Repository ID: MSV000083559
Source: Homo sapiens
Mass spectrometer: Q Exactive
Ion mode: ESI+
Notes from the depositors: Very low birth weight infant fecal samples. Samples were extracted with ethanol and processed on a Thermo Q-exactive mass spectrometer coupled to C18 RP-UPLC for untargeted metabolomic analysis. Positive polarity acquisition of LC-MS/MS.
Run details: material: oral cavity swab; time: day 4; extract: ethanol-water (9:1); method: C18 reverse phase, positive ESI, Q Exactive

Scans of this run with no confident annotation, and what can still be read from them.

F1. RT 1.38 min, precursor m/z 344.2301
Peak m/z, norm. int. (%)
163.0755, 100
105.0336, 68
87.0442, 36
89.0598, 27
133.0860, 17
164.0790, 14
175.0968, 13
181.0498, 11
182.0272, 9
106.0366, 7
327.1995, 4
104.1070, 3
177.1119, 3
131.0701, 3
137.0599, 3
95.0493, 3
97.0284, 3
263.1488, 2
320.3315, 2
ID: Likely heptaethylene glycol, OCCOCCOCCOCCOCCOCCOCCO (C14H30O8, [M+NH4]+). Class: Organooxygen compounds.
Ranked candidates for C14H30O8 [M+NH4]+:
0.73 heptaethylene glycol, OCCOCCOCCOCCOCCOCCOCCO
0.27 other
Assigned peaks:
175.0968 C8H15O4+ loss of C6H19NO4
163.0755 C10H11O2+ loss of C4H23NO6
133.0860 C6H13O3+ (*CCOCCOCCO)
105.0336 C7H5O+
89.0598 C4H9O2+ (*CCOCCO)
87.0442 C4H7O2+

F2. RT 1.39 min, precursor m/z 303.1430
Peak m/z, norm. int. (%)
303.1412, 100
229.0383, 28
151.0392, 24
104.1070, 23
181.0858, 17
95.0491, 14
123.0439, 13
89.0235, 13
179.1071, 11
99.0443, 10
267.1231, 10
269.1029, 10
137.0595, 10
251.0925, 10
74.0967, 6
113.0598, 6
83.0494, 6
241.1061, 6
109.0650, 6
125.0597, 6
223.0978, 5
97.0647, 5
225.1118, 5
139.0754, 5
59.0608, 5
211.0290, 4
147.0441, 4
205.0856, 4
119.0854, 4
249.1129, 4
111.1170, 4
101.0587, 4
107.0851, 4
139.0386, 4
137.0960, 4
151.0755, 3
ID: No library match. No formula scored well. Precursor loses 2 H2O to 267.1231. Fragments with one fitting formula: 119.0854 C9H11+, 111.1170 C8H15+, 107.0851 C8H11+, 104.1070 C5H14NO+, 89.0235 C3H5O3+, 74.0967 C4H12N+, 59.0608 C2H7N2+. Possible markers: 104.1070 (choline).

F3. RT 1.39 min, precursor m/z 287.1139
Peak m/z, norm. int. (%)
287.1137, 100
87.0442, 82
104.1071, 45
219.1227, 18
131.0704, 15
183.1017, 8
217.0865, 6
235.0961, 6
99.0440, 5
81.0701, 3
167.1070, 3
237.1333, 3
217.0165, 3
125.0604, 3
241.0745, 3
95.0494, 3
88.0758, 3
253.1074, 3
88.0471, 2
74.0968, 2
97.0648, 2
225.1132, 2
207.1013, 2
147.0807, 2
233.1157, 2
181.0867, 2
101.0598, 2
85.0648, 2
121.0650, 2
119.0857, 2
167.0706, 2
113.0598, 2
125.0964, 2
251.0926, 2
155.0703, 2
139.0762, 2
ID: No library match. Formula candidates: C14H15N4O3+ (83% of fragment height). Top candidate: [M+H]+ of C14H14N4O3. Under C14H15N4O3+: peaks explained: 131.0704 C6H11O3+, 99.0440 C5H7O2+, 87.0442 C4H7O2+.

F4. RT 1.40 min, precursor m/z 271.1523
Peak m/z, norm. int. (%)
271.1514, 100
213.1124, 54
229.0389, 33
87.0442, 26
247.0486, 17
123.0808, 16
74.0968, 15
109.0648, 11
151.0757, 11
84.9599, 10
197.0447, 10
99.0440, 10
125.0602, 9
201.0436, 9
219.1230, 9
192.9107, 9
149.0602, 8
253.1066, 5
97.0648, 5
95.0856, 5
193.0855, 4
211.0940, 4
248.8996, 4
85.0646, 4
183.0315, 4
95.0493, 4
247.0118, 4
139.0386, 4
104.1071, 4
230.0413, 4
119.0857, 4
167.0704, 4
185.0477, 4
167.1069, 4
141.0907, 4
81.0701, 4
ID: Best ion formula, uncertain: C12H24NaO5+. The call may need more than this one scan.

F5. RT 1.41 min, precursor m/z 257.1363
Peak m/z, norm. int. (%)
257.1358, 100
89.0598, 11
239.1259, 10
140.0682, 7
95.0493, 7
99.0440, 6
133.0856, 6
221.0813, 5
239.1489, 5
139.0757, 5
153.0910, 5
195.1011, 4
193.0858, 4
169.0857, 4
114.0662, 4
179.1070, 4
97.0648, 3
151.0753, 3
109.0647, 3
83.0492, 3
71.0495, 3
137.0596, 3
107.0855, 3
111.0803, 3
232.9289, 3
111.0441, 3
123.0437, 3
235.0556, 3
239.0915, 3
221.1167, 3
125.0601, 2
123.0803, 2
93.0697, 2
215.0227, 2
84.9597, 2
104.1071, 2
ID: Best ion formula, uncertain: C11H22NaO5+. This scan alone may not settle the call.
Assigned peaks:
257.1358 C11H22NaO5+ precursor
239.1259 C11H20NaO4+ loss of H2O
179.1070 C11H15O2+ loss of H7NaO3
169.0857 C9H13O3+ loss of C2H9NaO2
153.0910 C9H13O2+ loss of C2H9NaO3
151.0753 C9H11O2+ loss of C2H11NaO3
139.0757 C8H11O2+ loss of C3H11NaO3
137.0596 C8H9O2+ loss of C3H13NaO3
133.0856 C6H13O3+ loss of C5H9NaO2
125.0601 C7H9O2+ loss of C4H13NaO3
123.0803 C8H11O+ loss of C3H11NaO4
123.0437 C7H7O2+ loss of C4H15NaO3
111.0803 C7H11O+ loss of C4H11NaO4
111.0441 C6H7O2+ loss of C5H15NaO3
109.0647 C7H9O+ loss of C4H13NaO4
107.0855 C8H11+ loss of C3H11NaO5
99.0440 C5H7O2+ loss of C6H15NaO3
97.0648 C6H9O+ loss of C5H13NaO4
95.0493 C6H7O+ loss of C5H15NaO4
93.0697 C7H9+ loss of C4H13NaO5
89.0598 C4H9O2+ loss of C7H13NaO3
83.0492 C5H7O+ loss of C6H15NaO4
71.0495 C4H7O+ loss of C7H15NaO4

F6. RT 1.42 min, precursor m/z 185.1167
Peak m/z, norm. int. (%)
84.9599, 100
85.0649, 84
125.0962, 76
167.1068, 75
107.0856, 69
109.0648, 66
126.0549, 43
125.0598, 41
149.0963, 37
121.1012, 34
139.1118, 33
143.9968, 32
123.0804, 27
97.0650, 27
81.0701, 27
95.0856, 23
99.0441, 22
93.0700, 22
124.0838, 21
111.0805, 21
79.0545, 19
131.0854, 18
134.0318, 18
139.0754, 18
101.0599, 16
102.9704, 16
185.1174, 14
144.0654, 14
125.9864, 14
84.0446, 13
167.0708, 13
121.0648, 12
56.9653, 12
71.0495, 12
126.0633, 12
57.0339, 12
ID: Ion C10H17O3+, likely [M+H]+ of C10H16O3; structure open.
Assigned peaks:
185.1174 C10H17O3+ precursor
167.1068 C10H15O2+ loss of H2O
149.0963 C10H13O+ loss of 2 H2O
139.1118 C9H15O+ loss of CH2O2
139.0754 C8H11O2+ loss of C2H6O
131.0854 C10H11+ loss of 3 H2O
125.0962 C8H13O+ loss of C2H4O2
125.0598 C7H9O2+ loss of C3H8O
123.0804 C8H11O+ loss of C2H6O2
121.1012 C9H13+ loss of CH2O2 + H2O
121.0648 C8H9O+ loss of C2H8O2
111.0805 C7H11O+ loss of C3H6O2
109.0648 C7H9O+ loss of C3H8O2
107.0856 C8H11+ loss of C2H6O3
101.0599 C5H9O2+ loss of C5H8O
99.0441 C5H7O2+ loss of C5H10O
97.0650 C6H9O+ loss of C4H8O2
95.0856 C7H11+ loss of C3H6O3
93.0700 C7H9+ loss of C3H8O3
85.0649 C5H9O+ loss of C5H8O2
81.0701 C6H9+ loss of C4H8O3
79.0545 C6H7+ loss of C4H10O3
71.0495 C4H7O+ loss of C6H10O2
57.0339 C3H5O+ loss of C7H12O2

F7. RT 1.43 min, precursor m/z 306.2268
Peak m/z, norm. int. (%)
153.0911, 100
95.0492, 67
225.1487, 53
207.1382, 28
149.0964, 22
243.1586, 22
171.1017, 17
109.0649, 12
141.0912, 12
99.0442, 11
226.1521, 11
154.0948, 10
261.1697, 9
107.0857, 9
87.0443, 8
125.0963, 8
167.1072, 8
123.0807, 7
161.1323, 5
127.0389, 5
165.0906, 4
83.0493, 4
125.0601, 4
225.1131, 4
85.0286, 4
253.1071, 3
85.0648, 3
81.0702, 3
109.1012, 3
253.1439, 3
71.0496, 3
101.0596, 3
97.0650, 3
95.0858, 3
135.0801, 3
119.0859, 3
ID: Best ion formula, uncertain: C15H32NO5+.
Assigned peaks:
261.1697 C13H25O5+ loss of C2H7N
243.1586 C13H23O4+ loss of C2H9NO
225.1487 C13H21O3+ loss of C2H11NO2
207.1382 C13H19O2+ loss of C2H13NO3
167.1072 C10H15O2+ loss of C5H17NO3
161.1323 C12H17+ loss of C3H15NO5
153.0911 C9H13O2+ loss of C6H19NO3
149.0964 C10H13O+ loss of C5H19NO4
141.0912 C8H13O2+ loss of C7H19NO3
127.0389 C6H7O3+ loss of C9H25NO2
125.0963 C8H13O+ loss of C7H19NO4
123.0807 C8H11O+ loss of C7H21NO4
109.0649 C7H9O+ loss of C8H23NO4
107.0857 C8H11+ loss of C7H21NO5
99.0442 C5H7O2+
95.0492 C6H7O+
87.0443 C4H7O2+

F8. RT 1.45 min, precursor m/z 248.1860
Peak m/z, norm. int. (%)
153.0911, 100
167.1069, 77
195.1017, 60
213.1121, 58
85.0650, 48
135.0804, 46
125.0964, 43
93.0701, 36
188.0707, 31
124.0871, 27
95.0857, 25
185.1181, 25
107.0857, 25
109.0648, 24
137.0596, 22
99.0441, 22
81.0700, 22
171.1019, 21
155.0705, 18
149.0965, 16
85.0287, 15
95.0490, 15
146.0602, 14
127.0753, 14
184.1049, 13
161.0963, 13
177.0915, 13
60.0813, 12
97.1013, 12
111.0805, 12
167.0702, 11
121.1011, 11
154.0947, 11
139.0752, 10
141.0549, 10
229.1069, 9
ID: Ion C12H26NO4+, likely [M+NH4]+ of C12H22O4; structure open.
Assigned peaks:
185.1181 C10H17O3+ loss of C2H9NO
171.1019 C9H15O3+ loss of C3H11NO
167.1069 C10H15O2+ loss of C2H11NO2
153.0911 C9H13O2+ loss of C3H13NO2
149.0965 C10H13O+ loss of C2H13NO3
135.0804 C9H11O+ loss of C3H15NO3
127.0753 C7H11O2+ loss of C5H15NO2
125.0964 C8H13O+ loss of C4H13NO3
121.1011 C9H13+ loss of C3H13NO4
111.0805 C7H11O+ loss of C5H15NO3
109.0648 C7H9O+ loss of C5H17NO3
107.0857 C8H11+ loss of C4H15NO4
99.0441 C5H7O2+ loss of C7H19NO2
97.1013 C7H13+ loss of C5H13NO4
95.0857 C7H11+ loss of C5H15NO4
95.0490 C6H7O+ loss of C6H19NO3
93.0701 C7H9+ loss of C5H17NO4
85.0650 C5H9O+ loss of C7H17NO3
85.0287 C4H5O2+ loss of C8H21NO2
81.0700 C6H9+ loss of C6H17NO4

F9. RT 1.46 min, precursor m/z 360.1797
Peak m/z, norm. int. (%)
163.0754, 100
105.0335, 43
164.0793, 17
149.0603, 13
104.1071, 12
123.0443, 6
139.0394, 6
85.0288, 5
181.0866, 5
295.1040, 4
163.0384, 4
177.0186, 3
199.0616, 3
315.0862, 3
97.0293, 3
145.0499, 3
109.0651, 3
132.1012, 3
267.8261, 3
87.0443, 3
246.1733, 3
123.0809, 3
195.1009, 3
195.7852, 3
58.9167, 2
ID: [M+NH4]+ of C20H22O5; best candidate, uncertain: Di(propylene glycol) dibenzoate, CC(COCC(C)OC(=O)c1ccccc1)OC(=O)c1ccccc1. Class: Benzene and substituted derivatives.
Ranked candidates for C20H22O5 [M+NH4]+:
0.60 Di(propylene glycol) dibenzoate, CC(COCC(C)OC(=O)c1ccccc1)OC(=O)c1ccccc1
0.14 2-(2-benzoyloxypropoxy)propyl benzoate, CC(COC(=O)c1ccccc1)OCC(C)OC(=O)c1ccccc1
0.06 2-(1-benzoyloxypropan-2-yloxy)propyl benzoate, CC(COC(=O)c1ccccc1)OC(C)COC(=O)c1ccccc1
0.04 3-(3-benzoyloxypropoxy)propyl benzoate, O=C(OCCCOCCCOC(=O)c1ccccc1)c1ccccc1
0.16 other
Assigned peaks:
181.0866 C10H13O3+ loss of C10H13NO2
163.0754 C10H11O2+ loss of C10H15NO3
163.0384 C9H7O3+ loss of C11H19NO2
149.0603 C9H9O2+
139.0394 C7H7O3+
123.0443 C7H7O2+
105.0335 C7H5O+
85.0288 C4H5O2+

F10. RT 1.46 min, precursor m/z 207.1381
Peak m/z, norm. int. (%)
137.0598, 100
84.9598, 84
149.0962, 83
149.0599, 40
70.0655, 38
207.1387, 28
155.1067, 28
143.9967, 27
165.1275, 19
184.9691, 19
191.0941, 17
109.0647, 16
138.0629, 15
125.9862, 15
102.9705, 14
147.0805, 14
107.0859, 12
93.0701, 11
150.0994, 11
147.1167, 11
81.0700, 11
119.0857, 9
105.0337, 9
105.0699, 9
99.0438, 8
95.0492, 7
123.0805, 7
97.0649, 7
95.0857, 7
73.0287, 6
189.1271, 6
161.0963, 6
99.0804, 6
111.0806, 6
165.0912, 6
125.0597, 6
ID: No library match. No formula scored well. Precursor loses C2H2O to 165.1275, C2H4O2 to 147.1167. Fragments with one fitting formula: 147.1167 C11H15+, 119.0857 C9H11+, 107.0859 C8H11+, 105.0699 C8H9+, 95.0857 C7H11+, 93.0701 C7H9+, 81.0700 C6H9+, 73.0287 C3H5O2+, 70.0655 C4H8N+. Possible markers: 70.0655 (proline immonium).

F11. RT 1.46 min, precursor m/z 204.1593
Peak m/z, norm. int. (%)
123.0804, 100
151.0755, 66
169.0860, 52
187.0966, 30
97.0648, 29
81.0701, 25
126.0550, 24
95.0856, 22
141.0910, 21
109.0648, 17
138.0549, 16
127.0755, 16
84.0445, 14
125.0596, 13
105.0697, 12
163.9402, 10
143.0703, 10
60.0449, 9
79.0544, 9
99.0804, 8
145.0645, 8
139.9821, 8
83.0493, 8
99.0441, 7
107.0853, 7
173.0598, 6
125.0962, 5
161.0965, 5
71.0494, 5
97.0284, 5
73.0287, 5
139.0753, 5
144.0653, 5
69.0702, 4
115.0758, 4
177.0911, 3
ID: Ion C10H22NO3+, likely [M+NH4]+ of C10H18O3; structure open.
Assigned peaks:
141.0910 C8H13O2+ loss of C2H9NO
127.0755 C7H11O2+ loss of C3H11NO
125.0962 C8H13O+ loss of C2H9NO2
123.0804 C8H11O+ loss of C2H11NO2
109.0648 C7H9O+ loss of C3H13NO2
107.0853 C8H11+ loss of C2H11NO3
105.0697 C8H9+ loss of C2H13NO3
99.0804 C6H11O+ loss of C4H11NO2
99.0441 C5H7O2+ loss of C5H15NO
97.0648 C6H9O+ loss of C4H13NO2
97.0284 C5H5O2+ loss of C5H17NO
95.0856 C7H11+ loss of C3H11NO3
83.0493 C5H7O+ loss of C5H15NO2
81.0701 C6H9+ loss of C4H13NO3
79.0544 C6H7+ loss of C4H15NO3
73.0287 C3H5O2+ loss of C7H17NO
71.0494 C4H7O+ loss of C6H15NO2
69.0702 C5H9+ loss of C5H13NO3

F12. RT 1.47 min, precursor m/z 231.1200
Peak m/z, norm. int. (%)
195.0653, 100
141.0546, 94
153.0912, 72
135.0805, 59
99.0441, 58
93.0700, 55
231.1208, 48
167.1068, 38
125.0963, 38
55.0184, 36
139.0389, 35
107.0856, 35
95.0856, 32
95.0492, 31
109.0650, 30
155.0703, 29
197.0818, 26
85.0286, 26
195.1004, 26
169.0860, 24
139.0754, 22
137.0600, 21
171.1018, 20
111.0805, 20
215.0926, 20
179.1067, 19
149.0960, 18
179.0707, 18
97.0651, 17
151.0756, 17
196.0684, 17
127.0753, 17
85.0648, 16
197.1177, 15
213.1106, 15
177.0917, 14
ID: The ion is C9H20NaO5+. This ion alone may not settle the call.
Assigned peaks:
231.1208 C9H20NaO5+ precursor
213.1106 C9H18NaO4+ loss of H2O
171.1018 C9H15O3+ loss of H5NaO2
153.0912 C9H13O2+ loss of H7NaO3
139.0754 C8H11O2+ loss of CH9NaO3
135.0805 C9H11O+ loss of H9NaO4
127.0753 C7H11O2+ loss of C2H9NaO3
125.0963 C8H13O+ loss of CH7NaO4
111.0805 C7H11O+ loss of C2H9NaO4
109.0650 C7H9O+ loss of C2H11NaO4
107.0856 C8H11+ loss of CH9NaO5
99.0441 C5H7O2+ loss of C4H13NaO3
97.0651 C6H9O+ loss of C3H11NaO4
95.0856 C7H11+ loss of C2H9NaO5
95.0492 C6H7O+ loss of C3H13NaO4
93.0700 C7H9+ loss of C2H11NaO5
85.0648 C5H9O+ loss of C4H11NaO4
85.0286 C4H5O2+ loss of C5H15NaO3
55.0184 C3H3O+ loss of C6H17NaO4

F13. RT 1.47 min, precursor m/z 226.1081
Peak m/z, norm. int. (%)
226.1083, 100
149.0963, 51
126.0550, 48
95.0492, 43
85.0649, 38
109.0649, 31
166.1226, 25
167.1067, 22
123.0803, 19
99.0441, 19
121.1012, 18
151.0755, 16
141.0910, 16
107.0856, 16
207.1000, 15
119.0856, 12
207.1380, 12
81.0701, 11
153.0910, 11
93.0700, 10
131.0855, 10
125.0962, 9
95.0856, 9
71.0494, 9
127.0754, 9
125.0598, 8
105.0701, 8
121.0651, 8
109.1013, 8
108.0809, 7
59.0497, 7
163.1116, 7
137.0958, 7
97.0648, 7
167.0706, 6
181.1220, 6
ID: Ion C11H16NO4+, likely [M+H]+ of C11H15NO4; structure open. This scan alone may not settle the call.
Assigned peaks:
226.1083 C11H16NO4+ precursor
167.1067 C10H15O2+ loss of CHNO2
167.0706 C9H11O3+ loss of C2H5NO
153.0910 C9H13O2+ loss of C2H3NO2
151.0755 C9H11O2+ loss of C2H5NO2
149.0963 C10H13O+ loss of CH3NO3
141.0910 C8H13O2+ loss of C3H3NO2
137.0958 C9H13O+ loss of C2H3NO3
131.0855 C10H11+ loss of CH5NO4
127.0754 C7H11O2+ loss of C4H5NO2
126.0550 C6H8NO2+ loss of C5H8O2
125.0962 C8H13O+ loss of C3H3NO3
125.0598 C7H9O2+ loss of C4H7NO2
123.0803 C8H11O+ loss of C3H5NO3
121.1012 C9H13+ loss of C2H3NO4
121.0651 C8H9O+ loss of C3H7NO3
119.0856 C9H11+ loss of C2H5NO4
109.1013 C8H13+ loss of C3H3NO4
109.0649 C7H9O+ loss of C4H7NO3
108.0809 C7H10N+ loss of C4H6O4
107.0856 C8H11+ loss of C3H5NO4
105.0701 C8H9+ loss of C3H7NO4
99.0441 C5H7O2+ loss of C6H9NO2
97.0648 C6H9O+ loss of C5H7NO3
95.0856 C7H11+ loss of C4H5NO4
95.0492 C6H7O+ loss of C5H9NO3
93.0700 C7H9+ loss of C4H7NO4
85.0649 C5H9O+ loss of C6H7NO3
81.0701 C6H9+ loss of C5H7NO4
71.0494 C4H7O+ loss of C7H9NO3
59.0497 C3H7O+ loss of C8H9NO3

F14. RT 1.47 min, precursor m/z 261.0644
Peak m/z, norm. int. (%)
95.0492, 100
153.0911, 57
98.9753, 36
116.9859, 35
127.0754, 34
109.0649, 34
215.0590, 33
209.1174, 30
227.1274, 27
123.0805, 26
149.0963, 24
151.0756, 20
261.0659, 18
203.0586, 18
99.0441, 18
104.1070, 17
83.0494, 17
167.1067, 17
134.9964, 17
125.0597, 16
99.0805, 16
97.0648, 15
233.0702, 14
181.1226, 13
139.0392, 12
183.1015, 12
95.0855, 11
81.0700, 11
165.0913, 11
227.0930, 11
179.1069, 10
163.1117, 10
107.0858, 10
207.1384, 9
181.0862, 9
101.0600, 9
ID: Reads as calcium adduct ion (CaC9H17O6+).

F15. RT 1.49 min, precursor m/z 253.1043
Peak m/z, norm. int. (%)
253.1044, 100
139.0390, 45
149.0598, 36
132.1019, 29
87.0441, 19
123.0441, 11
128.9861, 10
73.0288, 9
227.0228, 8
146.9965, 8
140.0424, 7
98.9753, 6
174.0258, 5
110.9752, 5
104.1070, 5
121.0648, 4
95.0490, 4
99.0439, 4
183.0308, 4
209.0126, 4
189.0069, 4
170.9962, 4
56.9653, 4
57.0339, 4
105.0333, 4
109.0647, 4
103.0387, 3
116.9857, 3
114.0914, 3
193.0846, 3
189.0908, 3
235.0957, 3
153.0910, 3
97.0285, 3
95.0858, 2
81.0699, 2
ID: Ion C11H18NaO5+, likely [M+Na]+ of C11H18O5; structure open. This scan alone may not settle the call.
Assigned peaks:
253.1044 C11H18NaO5+ precursor
235.0957 C11H16NaO4+ loss of H2O
193.0846 C9H14NaO3+ loss of C2H4O2
153.0910 C9H13O2+ loss of C2H5NaO3
149.0598 C9H9O2+ loss of C2H9NaO3
139.0390 C7H7O3+ loss of C4H11NaO2
123.0441 C7H7O2+ loss of C4H11NaO3
121.0648 C8H9O+ loss of C3H9NaO4
109.0647 C7H9O+ loss of C4H9NaO4
105.0333 C7H5O+ loss of C4H13NaO4
103.0387 C4H7O3+ loss of C7H11NaO2
99.0439 C5H7O2+ loss of C6H11NaO3
97.0285 C5H5O2+ loss of C6H13NaO3
95.0858 C7H11+ loss of C4H7NaO5
95.0490 C6H7O+ loss of C5H11NaO4
87.0441 C4H7O2+ loss of C7H11NaO3
81.0699 C6H9+ loss of C5H9NaO5
73.0288 C3H5O2+ loss of C8H13NaO3
57.0339 C3H5O+ loss of C8H13NaO4
